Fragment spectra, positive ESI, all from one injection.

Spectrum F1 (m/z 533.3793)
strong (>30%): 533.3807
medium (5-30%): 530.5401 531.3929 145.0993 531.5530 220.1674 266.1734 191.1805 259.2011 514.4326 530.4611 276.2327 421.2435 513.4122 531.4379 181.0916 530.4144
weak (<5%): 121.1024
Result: Small ions: 121.1024 C9H13+. Eluted at 11.2 min.

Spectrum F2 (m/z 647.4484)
strong (>30%): 647.4518 [C36H64NaO8+ precursor]
medium (5-30%): 535.3261 [C28H48NaO8+ loss of C8H16] 423.2000 [C20H32NaO8+]
weak (<5%): 536.3306 517.3151 [C28H46NaO7+ loss of C8H18O] 424.2058 537.3275 645.4888 405.1897 [C20H30NaO7+] 645.5845 293.0637 [C12H14NaO7+] 311.0755
Result: Tentative composition C36H64NaO8+. Estimated probability 0.57. Eluted at 11.1 min.

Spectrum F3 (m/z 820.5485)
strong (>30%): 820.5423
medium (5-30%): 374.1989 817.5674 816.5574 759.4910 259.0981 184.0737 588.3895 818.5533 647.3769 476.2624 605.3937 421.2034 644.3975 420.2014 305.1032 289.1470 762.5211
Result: Unassigned. Eluted at 11.2 min.

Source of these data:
Organism: Tunicata
Instrument: Bruker Maxis qTOF
Study design: Extracts of South African tunicates were profiled by LC-MS/MS for molecular networking. The runs are individual collected specimens with no designed comparison.
Preparation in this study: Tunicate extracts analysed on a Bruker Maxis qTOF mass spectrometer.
Method: Bruker Maxis qTOF
Material: tunicate extract
Setting: South Africa marine collection
Title: South African Tunicate Collection
